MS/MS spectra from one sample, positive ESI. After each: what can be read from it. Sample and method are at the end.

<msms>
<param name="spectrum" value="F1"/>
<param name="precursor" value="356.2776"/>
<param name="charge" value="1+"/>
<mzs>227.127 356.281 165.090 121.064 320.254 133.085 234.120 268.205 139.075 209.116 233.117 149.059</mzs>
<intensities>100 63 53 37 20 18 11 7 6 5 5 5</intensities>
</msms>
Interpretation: By mass alone: 139.075 C8H11O2+, 133.085 C6H13O3+, 121.064 C8H9O+. Often a marker: 133.085 (polyethylene glycol unit); isomers are possible. No confident formula. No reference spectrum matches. Retention time: 13.6 min.

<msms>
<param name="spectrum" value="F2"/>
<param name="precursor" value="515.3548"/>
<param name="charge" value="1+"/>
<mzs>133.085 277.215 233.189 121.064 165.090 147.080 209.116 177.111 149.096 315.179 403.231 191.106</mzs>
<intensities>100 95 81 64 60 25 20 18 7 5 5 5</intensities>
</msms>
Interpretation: By mass alone: 149.096 C10H13O+, 133.085 C6H13O3+, 121.064 C8H9O+. Often a marker: 133.085 (polyethylene glycol unit); isomers are possible. No confident formula. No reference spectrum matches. Retention time: 13.8 min.

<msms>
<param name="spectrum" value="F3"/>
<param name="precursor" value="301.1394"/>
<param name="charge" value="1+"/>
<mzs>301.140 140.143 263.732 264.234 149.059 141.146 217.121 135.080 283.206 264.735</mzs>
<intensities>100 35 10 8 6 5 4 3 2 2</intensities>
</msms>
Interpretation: By mass alone: 140.143 C9H18N+, 135.080 C9H11O+. No confident formula. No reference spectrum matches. Retention time: 13.9 min.

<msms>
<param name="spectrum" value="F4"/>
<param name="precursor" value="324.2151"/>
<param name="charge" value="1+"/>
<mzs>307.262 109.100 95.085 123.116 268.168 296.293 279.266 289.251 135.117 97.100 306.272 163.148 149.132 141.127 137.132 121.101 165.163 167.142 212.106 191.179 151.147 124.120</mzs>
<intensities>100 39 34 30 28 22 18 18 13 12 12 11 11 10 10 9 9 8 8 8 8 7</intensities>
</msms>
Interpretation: By mass alone: 167.142 C11H19O+, 165.163 C12H21+, 163.148 C12H19+, 151.147 C11H19+, 149.132 C11H17+, 141.127 C9H17O+, 137.132 C10H17+, 135.117 C10H15+, 123.116 C9H15+, 121.101 C9H13+, 109.100 C8H13+, 97.100 C7H13+, 95.085 C7H11+. No confident formula. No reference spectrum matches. Retention time: 13.9 min.

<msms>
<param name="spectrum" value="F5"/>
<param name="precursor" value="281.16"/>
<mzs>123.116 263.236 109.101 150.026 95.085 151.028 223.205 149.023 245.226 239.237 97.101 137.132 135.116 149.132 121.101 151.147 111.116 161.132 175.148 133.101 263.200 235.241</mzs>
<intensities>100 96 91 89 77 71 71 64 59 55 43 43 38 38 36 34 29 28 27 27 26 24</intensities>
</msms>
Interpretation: By mass alone: 151.147 C11H19+, 149.132 C11H17+, 135.116 C10H15+, 123.116 C9H15+, 121.101 C9H13+, 111.116 C8H15+, 109.101 C8H13+, 97.101 C7H13+, 95.085 C7H11+. No confident formula. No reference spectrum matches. Retention time: 14.0 min.

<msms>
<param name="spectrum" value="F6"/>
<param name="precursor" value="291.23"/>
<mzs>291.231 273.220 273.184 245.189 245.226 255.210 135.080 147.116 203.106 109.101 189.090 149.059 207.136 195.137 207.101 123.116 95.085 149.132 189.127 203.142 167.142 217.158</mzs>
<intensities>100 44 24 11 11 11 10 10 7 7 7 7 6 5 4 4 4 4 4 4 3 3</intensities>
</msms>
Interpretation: By mass alone: 167.142 C11H19O+, 149.132 C11H17+, 147.116 C11H15+, 135.080 C9H11O+, 123.116 C9H15+, 109.101 C8H13+, 95.085 C7H11+. No confident formula. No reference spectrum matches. Retention time: 14.5 min.

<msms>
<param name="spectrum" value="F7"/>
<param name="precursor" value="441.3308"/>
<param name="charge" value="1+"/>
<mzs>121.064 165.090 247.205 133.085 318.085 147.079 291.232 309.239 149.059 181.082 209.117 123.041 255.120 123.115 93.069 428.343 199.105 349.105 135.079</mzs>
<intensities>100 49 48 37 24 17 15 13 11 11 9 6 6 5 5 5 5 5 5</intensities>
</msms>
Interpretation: By mass alone: 133.085 C6H13O3+, 121.064 C8H9O+. Often a marker: 133.085 (polyethylene glycol unit); isomers are possible. No confident formula. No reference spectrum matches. Retention time: 14.6 min.

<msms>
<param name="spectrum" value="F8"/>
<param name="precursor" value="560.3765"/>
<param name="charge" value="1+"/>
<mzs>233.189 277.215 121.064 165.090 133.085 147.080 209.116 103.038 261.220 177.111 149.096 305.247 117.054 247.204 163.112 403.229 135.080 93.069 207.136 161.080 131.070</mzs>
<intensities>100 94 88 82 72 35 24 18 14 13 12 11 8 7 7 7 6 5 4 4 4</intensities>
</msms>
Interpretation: By mass alone: 163.112 C11H15O+, 149.096 C10H13O+, 135.080 C9H11O+, 133.085 C6H13O3+, 121.064 C8H9O+, 117.054 C5H9O3+, 103.038 C4H7O3+. Often a marker: 133.085 (polyethylene glycol unit); isomers are possible. No confident formula. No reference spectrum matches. Retention time: 15.0 min.

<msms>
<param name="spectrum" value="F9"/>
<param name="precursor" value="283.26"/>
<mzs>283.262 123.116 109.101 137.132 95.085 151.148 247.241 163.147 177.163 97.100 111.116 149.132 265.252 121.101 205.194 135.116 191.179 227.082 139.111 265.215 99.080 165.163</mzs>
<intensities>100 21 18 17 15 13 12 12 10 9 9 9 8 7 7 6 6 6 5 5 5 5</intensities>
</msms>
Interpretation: No confident formula. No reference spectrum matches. Retention time: 15.1 min.

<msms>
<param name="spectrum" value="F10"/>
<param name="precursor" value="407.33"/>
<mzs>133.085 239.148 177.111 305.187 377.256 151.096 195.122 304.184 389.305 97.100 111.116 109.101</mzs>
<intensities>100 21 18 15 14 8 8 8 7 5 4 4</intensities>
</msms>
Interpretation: By mass alone: 151.096 C6H15O4+, 133.085 C6H13O3+. Often a marker: 133.085 (polyethylene glycol unit); isomers are possible. No confident formula. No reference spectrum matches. Retention time: 15.6 min.

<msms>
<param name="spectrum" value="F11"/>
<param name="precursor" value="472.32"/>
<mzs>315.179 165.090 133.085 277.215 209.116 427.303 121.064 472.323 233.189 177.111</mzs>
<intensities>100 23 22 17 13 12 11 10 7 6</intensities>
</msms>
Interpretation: By mass alone: 133.085 C6H13O3+, 121.064 C8H9O+. Often a marker: 133.085 (polyethylene glycol unit); isomers are possible. No confident formula. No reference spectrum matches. Retention time: 15.8 min.

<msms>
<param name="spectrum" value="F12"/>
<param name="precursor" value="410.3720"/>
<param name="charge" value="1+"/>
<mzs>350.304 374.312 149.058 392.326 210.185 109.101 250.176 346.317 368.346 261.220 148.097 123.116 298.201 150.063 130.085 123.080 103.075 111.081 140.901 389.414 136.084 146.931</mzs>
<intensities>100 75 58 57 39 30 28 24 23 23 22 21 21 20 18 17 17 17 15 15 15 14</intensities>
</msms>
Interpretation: By mass alone: 148.097 C6H14NO3+, 130.085 C6H12NO2+, 123.116 C9H15+, 123.080 C8H11O+, 109.101 C8H13+, 103.075 C5H11O2+. No confident formula. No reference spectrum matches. Retention time: 15.9 min.

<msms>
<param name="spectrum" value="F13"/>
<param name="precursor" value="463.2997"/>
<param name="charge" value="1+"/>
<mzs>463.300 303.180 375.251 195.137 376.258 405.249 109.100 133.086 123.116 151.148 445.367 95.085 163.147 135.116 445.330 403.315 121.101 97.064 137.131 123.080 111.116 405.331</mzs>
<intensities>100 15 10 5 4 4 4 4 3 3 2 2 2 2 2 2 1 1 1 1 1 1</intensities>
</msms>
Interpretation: By mass alone: 163.147 C12H19+, 151.148 C11H19+, 135.116 C10H15+, 133.086 C6H13O3+, 123.116 C9H15+, 123.080 C8H11O+, 121.101 C9H13+, 111.116 C8H15+, 109.100 C8H13+, 95.085 C7H11+. Often a marker: 133.086 (polyethylene glycol unit); isomers are possible. No confident formula. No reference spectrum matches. Retention time: 15.9 min.

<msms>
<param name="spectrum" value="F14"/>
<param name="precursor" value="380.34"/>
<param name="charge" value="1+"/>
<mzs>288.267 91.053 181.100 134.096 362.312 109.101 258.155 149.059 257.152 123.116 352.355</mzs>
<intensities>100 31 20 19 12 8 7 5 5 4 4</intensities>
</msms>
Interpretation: By mass alone: 134.096 C9H12N+, 109.101 C8H13+, 91.053 C7H7+. Often a marker: 91.053 (benzyl or tropylium); isomers are possible. No confident formula. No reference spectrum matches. Retention time: 15.9 min.

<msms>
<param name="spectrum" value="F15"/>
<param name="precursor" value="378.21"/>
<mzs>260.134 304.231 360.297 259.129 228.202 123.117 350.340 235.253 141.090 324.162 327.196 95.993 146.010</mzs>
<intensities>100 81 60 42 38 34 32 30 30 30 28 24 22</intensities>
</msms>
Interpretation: By mass alone: 141.090 C8H13O2+, 123.117 C9H15+. No confident formula. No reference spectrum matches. Retention time: 16.0 min.

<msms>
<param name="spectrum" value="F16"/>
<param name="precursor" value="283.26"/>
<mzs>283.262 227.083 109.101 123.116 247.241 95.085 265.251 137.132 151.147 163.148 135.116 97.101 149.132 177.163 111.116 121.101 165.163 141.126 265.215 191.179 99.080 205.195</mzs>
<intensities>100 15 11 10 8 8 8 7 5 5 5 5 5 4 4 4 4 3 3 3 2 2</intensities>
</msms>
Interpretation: No confident formula. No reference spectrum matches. Retention time: 16.0 min.

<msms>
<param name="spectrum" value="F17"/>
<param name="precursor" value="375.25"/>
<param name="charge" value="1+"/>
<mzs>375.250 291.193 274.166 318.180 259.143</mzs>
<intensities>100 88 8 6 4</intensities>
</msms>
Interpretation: No confident formula. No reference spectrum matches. Retention time: 16.1 min.

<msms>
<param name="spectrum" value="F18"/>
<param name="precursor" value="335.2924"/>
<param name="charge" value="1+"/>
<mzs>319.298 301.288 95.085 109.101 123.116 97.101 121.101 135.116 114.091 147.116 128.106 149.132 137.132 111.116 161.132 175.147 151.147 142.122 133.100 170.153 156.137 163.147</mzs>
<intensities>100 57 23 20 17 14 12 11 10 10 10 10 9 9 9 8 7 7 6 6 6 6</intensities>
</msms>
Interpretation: By mass alone: 163.147 C12H19+, 161.132 C12H17+, 151.147 C11H19+, 149.132 C11H17+, 147.116 C11H15+, 137.132 C10H17+, 135.116 C10H15+, 133.100 C10H13+, 128.106 C7H14NO+, 123.116 C9H15+, 121.101 C9H13+, 114.091 C6H12NO+, 111.116 C8H15+, 109.101 C8H13+, 97.101 C7H13+, 95.085 C7H11+. No confident formula. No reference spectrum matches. Retention time: 16.2 min.

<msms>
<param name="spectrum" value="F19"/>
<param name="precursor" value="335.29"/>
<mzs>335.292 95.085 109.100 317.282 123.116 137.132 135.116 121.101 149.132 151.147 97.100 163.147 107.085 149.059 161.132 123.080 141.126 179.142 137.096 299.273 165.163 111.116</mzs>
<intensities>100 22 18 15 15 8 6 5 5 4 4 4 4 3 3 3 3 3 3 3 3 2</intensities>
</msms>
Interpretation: By mass alone: 141.126 C9H17O+, 135.116 C10H15+, 123.116 C9H15+, 123.080 C8H11O+, 121.101 C9H13+, 111.116 C8H15+, 109.100 C8H13+, 107.085 C8H11+, 97.100 C7H13+, 95.085 C7H11+. No confident formula. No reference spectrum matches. Retention time: 16.2 min.

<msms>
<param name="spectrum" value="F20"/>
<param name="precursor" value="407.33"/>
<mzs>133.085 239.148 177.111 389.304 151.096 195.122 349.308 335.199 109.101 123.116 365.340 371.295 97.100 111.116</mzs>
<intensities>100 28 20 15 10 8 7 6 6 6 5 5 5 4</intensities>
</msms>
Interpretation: By mass alone: 151.096 C6H15O4+, 133.085 C6H13O3+, 123.116 C9H15+, 109.101 C8H13+. Often a marker: 133.085 (polyethylene glycol unit); isomers are possible. No confident formula. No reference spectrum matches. Retention time: 16.8 min.

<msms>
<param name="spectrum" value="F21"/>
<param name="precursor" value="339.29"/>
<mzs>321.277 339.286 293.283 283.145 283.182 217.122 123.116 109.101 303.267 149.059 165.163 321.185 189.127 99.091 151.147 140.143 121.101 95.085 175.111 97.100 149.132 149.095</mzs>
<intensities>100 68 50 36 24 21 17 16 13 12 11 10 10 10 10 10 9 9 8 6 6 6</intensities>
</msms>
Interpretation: By mass alone: 165.163 C12H21+, 151.147 C11H19+, 149.132 C11H17+, 123.116 C9H15+, 121.101 C9H13+, 109.101 C8H13+, 99.091 C5H11N2+, 97.100 C7H13+, 95.085 C7H11+. No confident formula. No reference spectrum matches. Retention time: 16.9 min.

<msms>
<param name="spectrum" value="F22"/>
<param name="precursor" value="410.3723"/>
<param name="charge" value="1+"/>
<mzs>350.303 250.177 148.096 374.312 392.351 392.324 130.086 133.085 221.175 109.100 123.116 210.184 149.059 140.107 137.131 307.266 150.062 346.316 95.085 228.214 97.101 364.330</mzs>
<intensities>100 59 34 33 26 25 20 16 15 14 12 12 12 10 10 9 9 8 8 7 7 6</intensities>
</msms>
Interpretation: By mass alone: 148.096 C6H14NO3+, 137.131 C10H17+, 130.086 C6H12NO2+, 123.116 C9H15+, 109.100 C8H13+, 97.101 C7H13+, 95.085 C7H11+. No confident formula. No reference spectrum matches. Retention time: 17.0 min.

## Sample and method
Species: Homo sapiens
MS platform: LTQ Orbitrap Velos
Run details: time: 0 h; extract: MPLEx chloroform phase (lipids); method: lipidomics, positive mode, HSS T3 column, LTQ Orbitrap Velos; treatment: mock infection; material: primary human microvascular endothelial cells
Dataset: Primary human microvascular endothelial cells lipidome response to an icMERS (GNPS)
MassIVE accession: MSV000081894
